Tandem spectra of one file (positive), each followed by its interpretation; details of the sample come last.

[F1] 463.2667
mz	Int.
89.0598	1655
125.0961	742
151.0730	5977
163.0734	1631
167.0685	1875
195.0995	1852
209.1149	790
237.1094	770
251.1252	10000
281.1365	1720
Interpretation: By mass alone: 125.0961 C8H13O+, 89.0598 C4H9O2+. Candidate ion formulas, none certain: C24H40NaO7+ (93% of fragment height). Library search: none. Observed at 3.7 min.

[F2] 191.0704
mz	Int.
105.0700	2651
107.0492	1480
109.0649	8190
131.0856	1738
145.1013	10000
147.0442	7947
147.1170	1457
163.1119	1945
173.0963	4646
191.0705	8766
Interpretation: The ion is C11H11O3+. (p = 1.00). Observed at 3.3 min.
Assigned peaks: 105.0700 = C8H9+; 107.0492 = C7H7O+; 109.0649 = C7H9O+; 147.0442 = C9H7O2+; 191.0705 = C11H11O3+ (precursor)

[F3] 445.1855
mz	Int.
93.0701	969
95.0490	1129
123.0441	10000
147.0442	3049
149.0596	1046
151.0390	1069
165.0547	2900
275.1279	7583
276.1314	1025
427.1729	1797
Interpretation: Best ion formula, uncertain: C24H29O8+. A better scan would help confirm this. (p = 0.77). Observed at 3.9 min.
Assigned peaks: 93.0701 = C7H9+; 95.0490 = C6H7O+; 123.0441 = C7H7O2+; 147.0442 = C9H7O2+; 149.0596 = C9H9O2+; 151.0390 = C8H7O3+; 165.0547 = C9H9O3+; 275.1279 = C16H19O4+

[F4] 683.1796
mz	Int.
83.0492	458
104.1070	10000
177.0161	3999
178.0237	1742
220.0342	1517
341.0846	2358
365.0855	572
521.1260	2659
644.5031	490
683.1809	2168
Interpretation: Losses from the precursor: C6H10O5 to 521.1260. By mass alone: 104.1070 C5H14NO+. Formula: undetermined. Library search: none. Observed at 2.6 min.

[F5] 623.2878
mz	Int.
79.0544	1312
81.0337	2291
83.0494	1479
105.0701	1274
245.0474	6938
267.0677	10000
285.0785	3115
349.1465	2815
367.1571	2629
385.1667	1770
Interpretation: By mass alone: 105.0701 C8H9+, 83.0494 C5H7O+, 81.0337 C5H5O+, 79.0544 C6H7+. Candidate ion formulas, none certain: C32H47O10S+ (97% of fragment height). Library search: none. Observed at 4.4 min.

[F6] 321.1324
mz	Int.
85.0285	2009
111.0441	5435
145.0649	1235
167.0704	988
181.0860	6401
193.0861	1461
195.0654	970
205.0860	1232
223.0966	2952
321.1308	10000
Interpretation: Best ion formula, uncertain: C15H22NaO6+. (p = 0.72). Observed at 2.6 min.
Assigned peaks: 85.0285 = C4H5O2+; 111.0441 = C6H7O2+; 145.0649 = C10H9O+; 167.0704 = C9H11O3+; 181.0860 = C10H13O3+; 193.0861 = C11H13O3+; 195.0654 = C10H11O4+; 205.0860 = C12H13O3+; 223.0966 = C12H15O4+; 321.1308 = C15H22NaO6+ (precursor)

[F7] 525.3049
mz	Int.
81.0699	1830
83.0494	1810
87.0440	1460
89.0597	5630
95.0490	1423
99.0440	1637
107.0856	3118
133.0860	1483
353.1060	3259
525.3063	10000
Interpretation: Best ion formula, uncertain: C28H45O9+. (p = 0.60). Observed at 4.0 min.
Assigned peaks: 81.0699 = C6H9+; 83.0494 = C5H7O+; 87.0440 = C4H7O2+; 89.0597 = C4H9O2+; 95.0490 = C6H7O+; 99.0440 = C5H7O2+; 107.0856 = C8H11+; 133.0860 = C6H13O3+; 525.3063 = C28H45O9+ (precursor)

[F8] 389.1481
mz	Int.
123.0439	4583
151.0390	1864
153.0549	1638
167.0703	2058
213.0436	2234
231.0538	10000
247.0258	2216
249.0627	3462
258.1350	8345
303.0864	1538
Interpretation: By mass alone: 153.0549 C8H9O3+, 123.0439 C7H7O2+. Formula: undetermined. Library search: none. Observed at 2.7 min.

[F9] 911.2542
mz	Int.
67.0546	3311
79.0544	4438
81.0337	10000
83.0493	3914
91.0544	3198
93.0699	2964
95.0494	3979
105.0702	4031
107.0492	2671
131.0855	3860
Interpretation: By mass alone: 131.0855 C10H11+, 107.0492 C7H7O+, 105.0702 C8H9+, 95.0494 C6H7O+, 93.0699 C7H9+, 91.0544 C7H7+, 83.0493 C5H7O+, 81.0337 C5H5O+, 79.0544 C6H7+, 67.0546 C5H7+. Formula: undetermined. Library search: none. Observed at 4.6 min.

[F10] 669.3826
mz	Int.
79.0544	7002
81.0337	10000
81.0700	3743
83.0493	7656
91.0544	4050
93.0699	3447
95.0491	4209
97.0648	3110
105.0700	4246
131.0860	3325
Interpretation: By mass alone: 131.0860 C10H11+, 105.0700 C8H9+, 97.0648 C6H9O+, 95.0491 C6H7O+, 93.0699 C7H9+, 91.0544 C7H7+, 83.0493 C5H7O+, 81.0700 C6H9+, 81.0337 C5H5O+, 79.0544 C6H7+. Candidate ion formulas, none certain: C35H57O12+ (100% of fragment height). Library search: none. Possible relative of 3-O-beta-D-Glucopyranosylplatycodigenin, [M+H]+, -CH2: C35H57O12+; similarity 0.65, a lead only. Observed at 4.2 min.

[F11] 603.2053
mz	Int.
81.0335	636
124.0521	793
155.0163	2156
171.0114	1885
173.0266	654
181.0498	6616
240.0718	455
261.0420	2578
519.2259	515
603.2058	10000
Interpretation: By mass alone: 81.0335 C5H5O+. Formula: undetermined. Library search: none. Observed at 2.7 min.

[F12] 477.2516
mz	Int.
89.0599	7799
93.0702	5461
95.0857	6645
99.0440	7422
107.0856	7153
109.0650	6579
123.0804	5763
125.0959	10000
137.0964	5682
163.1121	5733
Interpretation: By mass alone: 163.1121 C11H15O+, 137.0964 C9H13O+, 125.0959 C8H13O+, 123.0804 C8H11O+, 109.0650 C7H9O+, 107.0856 C8H11+, 99.0440 C5H7O2+, 95.0857 C7H11+, 93.0702 C7H9+, 89.0599 C4H9O2+. Candidate ion formulas, none certain: C23H41O8S+ (100% of fragment height). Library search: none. Observed at 4.2 min.

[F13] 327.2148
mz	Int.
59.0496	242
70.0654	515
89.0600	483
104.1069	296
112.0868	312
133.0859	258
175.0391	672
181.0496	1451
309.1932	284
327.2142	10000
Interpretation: By mass alone: 133.0859 C6H13O3+, 112.0868 C5H10N3+, 104.1069 C5H14NO+, 89.0600 C4H9O2+, 70.0654 C4H8N+, 59.0496 C3H7O+. Formula: undetermined. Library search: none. Observed at 2.8 min.

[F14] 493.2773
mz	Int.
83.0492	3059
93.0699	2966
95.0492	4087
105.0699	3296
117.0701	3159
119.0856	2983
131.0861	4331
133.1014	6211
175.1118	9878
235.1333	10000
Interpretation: By mass alone: 133.1014 C10H13+, 131.0861 C10H11+, 119.0856 C9H11+, 117.0701 C9H9+, 105.0699 C8H9+, 95.0492 C6H7O+, 93.0699 C7H9+, 83.0492 C5H7O+. Candidate ion formulas, none certain: C27H41O8+ (96% of fragment height); C25H42NaO8+ (96% of fragment height). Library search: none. Observed at 4.6 min.

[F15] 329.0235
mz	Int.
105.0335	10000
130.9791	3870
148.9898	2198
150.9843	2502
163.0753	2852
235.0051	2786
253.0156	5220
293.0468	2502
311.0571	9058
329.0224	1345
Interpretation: Losses from the precursor: HCl to 293.0468. Formula: undetermined. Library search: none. Observed at 4.3 min.

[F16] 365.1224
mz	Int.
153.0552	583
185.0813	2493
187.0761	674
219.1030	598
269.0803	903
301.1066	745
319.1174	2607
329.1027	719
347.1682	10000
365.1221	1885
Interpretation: Losses from the precursor: CH2O2 to 319.1174. By mass alone: 153.0552 C8H9O3+. Formula: undetermined. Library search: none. Observed at 1.9 min.

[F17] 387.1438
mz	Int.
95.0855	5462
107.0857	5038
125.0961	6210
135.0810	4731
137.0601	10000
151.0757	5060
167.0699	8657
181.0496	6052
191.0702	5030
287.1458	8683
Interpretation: By mass alone: 151.0757 C9H11O2+, 137.0601 C8H9O2+, 135.0810 C9H11O+, 125.0961 C8H13O+, 107.0857 C8H11+, 95.0855 C7H11+. Candidate ion formulas, none certain: C16H28NaO7S+ (96% of fragment height). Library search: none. Observed at 4.2 min.

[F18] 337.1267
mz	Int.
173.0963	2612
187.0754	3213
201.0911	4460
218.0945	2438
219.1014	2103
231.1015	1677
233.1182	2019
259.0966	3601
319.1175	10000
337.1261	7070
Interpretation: Losses from the precursor: H2O to 319.1175. Candidate ion formulas, none certain: C17H21O7+ (81% of fragment height). Top candidate: [M+H]+ of C17H20O7. If C17H21O7+: fragments: 319.1175 C17H19O6+, 259.0966 C15H15O4+, 233.1182 C14H17O3+, 231.1015 C14H15O3+, 219.1014 C13H15O3+, 201.0911 C13H13O2+, 187.0754 C12H11O2+, 173.0963 C12H13O+. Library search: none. Observed at 2.0 min.

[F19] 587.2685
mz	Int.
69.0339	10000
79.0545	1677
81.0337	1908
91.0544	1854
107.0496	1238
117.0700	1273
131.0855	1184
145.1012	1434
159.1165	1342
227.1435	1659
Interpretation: Ion C28H43O13+, likely [M+H]+ of C28H42O13; structure open. (p = 0.86). Observed at 4.4 min.
Assigned peaks: 69.0339 = C4H5O+; 79.0545 = C6H7+; 81.0337 = C5H5O+; 91.0544 = C7H7+; 107.0496 = C7H7O+; 117.0700 = C9H9+; 131.0855 = C10H11+; 145.1012 = C11H13+; 159.1165 = C12H15+; 227.1435 = C16H19O+

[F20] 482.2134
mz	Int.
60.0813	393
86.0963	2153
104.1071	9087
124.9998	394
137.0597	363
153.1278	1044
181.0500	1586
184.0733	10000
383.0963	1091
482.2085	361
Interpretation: Best ion formula, uncertain: C20H37NO10P+. (p = 0.70). Observed at 3.1 min.
Assigned peaks: 86.0963 = C5H12N+; 104.1071 = C5H14NO+; 153.1278 = C10H17O+; 181.0500 = C9H9O4+; 184.0733 = C5H15NO4P+; 383.0963 = C13H22NO10P+•

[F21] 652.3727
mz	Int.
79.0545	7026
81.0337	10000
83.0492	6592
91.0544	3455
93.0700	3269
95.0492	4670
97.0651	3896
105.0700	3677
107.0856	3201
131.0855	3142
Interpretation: By mass alone: 131.0855 C10H11+, 107.0856 C8H11+, 105.0700 C8H9+, 97.0651 C6H9O+, 95.0492 C6H7O+, 93.0700 C7H9+, 91.0544 C7H7+, 83.0492 C5H7O+, 81.0337 C5H5O+, 79.0545 C6H7+. Formula: undetermined. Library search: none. Observed at 4.4 min.

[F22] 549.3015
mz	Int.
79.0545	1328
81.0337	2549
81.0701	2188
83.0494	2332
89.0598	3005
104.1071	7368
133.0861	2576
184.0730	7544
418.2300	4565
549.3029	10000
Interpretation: By mass alone: 133.0861 C6H13O3+, 104.1071 C5H14NO+, 89.0598 C4H9O2+, 83.0494 C5H7O+, 81.0701 C6H9+, 81.0337 C5H5O+, 79.0545 C6H7+. Formula: undetermined. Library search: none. Observed at 4.2 min.

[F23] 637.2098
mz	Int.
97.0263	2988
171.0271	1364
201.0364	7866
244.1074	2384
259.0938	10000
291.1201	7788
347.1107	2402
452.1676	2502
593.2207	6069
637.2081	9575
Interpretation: Ion C28H38NaO15+, likely [M+Na]+ of C28H38O15; structure open. (p = 0.85). Observed at 2.7 min.
Assigned peaks: 97.0263 = C3H6NaO2+; 171.0271 = C5H8NaO5+; 201.0364 = C6H10NaO6+; 244.1074 = C13H17NaO3+•; 259.0938 = C13H16NaO4+; 291.1201 = C14H20NaO5+; 347.1107 = C16H20NaO7+; 452.1676 = C22H28O10+•; 593.2207 = C27H38NaO13+; 637.2081 = C28H38NaO15+ (precursor)

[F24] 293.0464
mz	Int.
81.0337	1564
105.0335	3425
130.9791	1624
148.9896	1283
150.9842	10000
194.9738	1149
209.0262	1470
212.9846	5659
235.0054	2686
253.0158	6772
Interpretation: Likely iron adduct ion: FeC13H17O4+. (p = 0.73). Observed at 4.3 min.

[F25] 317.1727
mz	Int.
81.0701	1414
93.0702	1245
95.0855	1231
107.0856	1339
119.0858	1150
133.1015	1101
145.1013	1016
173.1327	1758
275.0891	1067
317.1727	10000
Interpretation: Ion C17H26NaO4+, likely [M+Na]+ of C17H26O4; structure open. (p = 0.75). Observed at 4.5 min.
Assigned peaks: 81.0701 = C6H9+; 93.0702 = C7H9+; 95.0855 = C7H11+; 107.0856 = C8H11+; 119.0858 = C9H11+; 133.1015 = C10H13+; 145.1013 = C11H13+; 173.1327 = C13H17+; 317.1727 = C17H26NaO4+ (precursor)

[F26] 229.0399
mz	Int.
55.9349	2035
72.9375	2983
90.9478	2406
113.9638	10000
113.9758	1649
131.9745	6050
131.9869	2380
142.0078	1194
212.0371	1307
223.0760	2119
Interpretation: Reads as inorganic or metal-containing ion. (p = 0.80). Observed at 3.6 min.

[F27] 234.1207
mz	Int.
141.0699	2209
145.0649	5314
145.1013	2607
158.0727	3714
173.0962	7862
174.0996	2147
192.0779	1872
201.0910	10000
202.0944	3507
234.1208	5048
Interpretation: Formula: undetermined. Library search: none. Observed at 2.8 min.

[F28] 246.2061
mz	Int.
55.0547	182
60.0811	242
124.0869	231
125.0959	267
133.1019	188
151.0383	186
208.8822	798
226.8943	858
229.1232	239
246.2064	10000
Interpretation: By mass alone: 60.0811 C3H10N+, 55.0547 C4H7+. Formula: undetermined. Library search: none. Observed at 1.9 min.

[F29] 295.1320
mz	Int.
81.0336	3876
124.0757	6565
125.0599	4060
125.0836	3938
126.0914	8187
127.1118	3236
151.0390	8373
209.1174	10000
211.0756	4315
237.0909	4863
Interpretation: Ion C19H19O3+, likely [M+H]+ of C19H18O3; structure open. (p = 0.86). Observed at 2.8 min.
Assigned peaks: 81.0336 = C5H5O+; 125.0599 = C7H9O2+; 151.0390 = C8H7O3+; 211.0756 = C14H11O2+; 237.0909 = C16H13O2+
Ranked candidates for C19H18O3 [M+H]+: O=C1C=CCCc2ccc(O)c(c2)-c2cc(ccc2O)CC1 (0.30); O=C1C=CCCCc2ccc(O)c(c2)-c2cc(ccc2O)C1 (0.09); none of these (0.61)

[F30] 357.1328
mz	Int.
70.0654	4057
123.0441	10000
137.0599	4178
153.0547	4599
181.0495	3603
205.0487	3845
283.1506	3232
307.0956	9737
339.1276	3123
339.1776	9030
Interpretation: By mass alone: 153.0547 C8H9O3+, 123.0441 C7H7O2+, 70.0654 C4H8N+. Formula: undetermined. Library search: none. Observed at 2.5 min.

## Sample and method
Acquired on: Q Exactive
Sample: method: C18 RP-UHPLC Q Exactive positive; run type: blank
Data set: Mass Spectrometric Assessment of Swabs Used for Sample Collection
Tags: Swab, metabolomics, GNPS, feces
